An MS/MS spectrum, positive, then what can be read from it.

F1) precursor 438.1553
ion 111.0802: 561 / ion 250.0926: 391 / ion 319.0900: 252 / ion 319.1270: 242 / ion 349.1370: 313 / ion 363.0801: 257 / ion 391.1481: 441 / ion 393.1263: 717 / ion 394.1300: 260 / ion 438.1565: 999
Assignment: Fragments with one fitting formula: 111.0802 C7H11O+. Retention 6.3 min.

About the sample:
Source: Alternaria
Instrument: Q Exactive
Sample: time: 3 weeks; material: fungal culture extract; extract: ethyl acetate; method: C18 reverse phase, positive ESI, Q Exactive
Project: Chemical and Genetic Fungal Diversity
Keywords: LCMS, ALTERNARIA
Accession: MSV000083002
